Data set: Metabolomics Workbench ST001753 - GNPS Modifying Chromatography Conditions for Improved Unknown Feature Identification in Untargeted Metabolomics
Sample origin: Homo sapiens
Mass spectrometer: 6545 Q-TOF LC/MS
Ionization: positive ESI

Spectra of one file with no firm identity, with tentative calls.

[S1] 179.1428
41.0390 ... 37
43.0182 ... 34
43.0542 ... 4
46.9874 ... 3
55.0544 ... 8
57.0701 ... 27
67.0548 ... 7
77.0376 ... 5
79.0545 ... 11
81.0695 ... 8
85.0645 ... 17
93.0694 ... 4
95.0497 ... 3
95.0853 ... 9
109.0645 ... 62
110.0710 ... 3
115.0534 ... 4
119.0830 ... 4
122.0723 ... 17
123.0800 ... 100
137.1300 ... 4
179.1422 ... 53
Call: Neutral losses: C4H8 to 123.0800. Assigned ions: 123.0800 C8H11O+, 109.0645 C7H9O+, 43.0182 C2H3O+, 41.0390 C3H5+. C12H19O+; most likely C12H18O as [M+H]+. No structure assigned.

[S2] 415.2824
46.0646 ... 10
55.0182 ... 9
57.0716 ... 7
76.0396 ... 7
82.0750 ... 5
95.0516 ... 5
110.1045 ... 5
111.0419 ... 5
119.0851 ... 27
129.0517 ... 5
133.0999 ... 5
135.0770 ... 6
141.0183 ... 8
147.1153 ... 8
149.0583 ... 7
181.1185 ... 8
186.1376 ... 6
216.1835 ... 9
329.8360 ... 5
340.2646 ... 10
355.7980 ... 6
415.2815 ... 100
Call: Main product ions: 119.0851 C9H11+, 55.0182 C3H3O+. Ion formula probably C24H40NaO4+.

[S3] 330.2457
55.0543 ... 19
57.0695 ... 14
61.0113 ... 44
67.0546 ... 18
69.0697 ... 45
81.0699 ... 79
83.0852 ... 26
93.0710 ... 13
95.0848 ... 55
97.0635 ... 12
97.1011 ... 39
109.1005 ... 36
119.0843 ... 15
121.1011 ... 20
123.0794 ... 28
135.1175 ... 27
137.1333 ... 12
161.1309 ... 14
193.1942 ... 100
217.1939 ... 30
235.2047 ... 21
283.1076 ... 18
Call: Low-mass fragments fit 95.0848 C7H11+, 81.0699 C6H9+, 69.0697 C5H9+. Candidate ion formulas, none certain: C18H36NO2S+ 0.35.

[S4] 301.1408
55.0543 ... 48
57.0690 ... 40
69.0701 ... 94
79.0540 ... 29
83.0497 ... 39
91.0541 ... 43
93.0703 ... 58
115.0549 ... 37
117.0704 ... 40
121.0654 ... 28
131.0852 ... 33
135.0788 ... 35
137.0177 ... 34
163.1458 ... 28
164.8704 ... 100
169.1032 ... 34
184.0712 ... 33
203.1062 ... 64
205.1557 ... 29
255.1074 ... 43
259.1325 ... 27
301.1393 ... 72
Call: Low-mass fragments fit 93.0703 C7H9+, 69.0701 C5H9+, 55.0543 C4H7+.

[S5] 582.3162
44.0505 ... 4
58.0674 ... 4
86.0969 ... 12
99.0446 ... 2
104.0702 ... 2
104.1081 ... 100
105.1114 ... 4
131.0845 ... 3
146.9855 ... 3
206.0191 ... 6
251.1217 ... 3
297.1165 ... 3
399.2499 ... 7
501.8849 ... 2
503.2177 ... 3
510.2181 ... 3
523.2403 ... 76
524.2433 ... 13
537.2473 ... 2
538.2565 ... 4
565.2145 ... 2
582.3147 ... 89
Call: Neutral losses: C3H9N to 523.2403. Fragment formulas: 523.2403 C25H41NaO8P+, 206.0191 C4H10NNaO5P+, 86.0969 C5H12N+. Ion formula probably C28H50NNaO8P+.

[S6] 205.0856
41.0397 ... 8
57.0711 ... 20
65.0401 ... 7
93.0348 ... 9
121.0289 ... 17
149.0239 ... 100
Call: Neutral losses: C4H8 to 149.0239. Ion formula probably C12H13O3+. This spectrum alone may not be enough to confirm it.
Candidates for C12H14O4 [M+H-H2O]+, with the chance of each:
- Monobutyl phthalate, CCCCOC(=O)c1ccccc1C(=O)O 0.52
- none of these 0.48

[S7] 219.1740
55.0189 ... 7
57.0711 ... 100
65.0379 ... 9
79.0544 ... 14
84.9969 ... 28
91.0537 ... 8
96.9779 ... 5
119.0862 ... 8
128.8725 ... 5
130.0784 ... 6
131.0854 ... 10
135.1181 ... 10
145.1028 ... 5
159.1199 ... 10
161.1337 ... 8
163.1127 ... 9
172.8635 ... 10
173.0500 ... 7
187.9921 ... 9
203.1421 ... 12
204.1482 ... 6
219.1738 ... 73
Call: Peaks explained: 203.1421 C14H19O+, 79.0544 C6H7+. C15H23O+; most likely C15H22O as [M+H]+. No structure assigned.

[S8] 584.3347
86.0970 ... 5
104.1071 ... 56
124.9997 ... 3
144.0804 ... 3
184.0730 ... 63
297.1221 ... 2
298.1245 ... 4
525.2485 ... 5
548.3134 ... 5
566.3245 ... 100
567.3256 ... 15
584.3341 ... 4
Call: Neutral losses: H2O to 566.3245. Assigned ions: 566.3245 C30H49NO7P+, 184.0730 C5H15NO4P+, 104.1071 C5H14NO+. C30H51NO8P+; most likely C30H50NO8P as [M+H]+. No structure assigned.
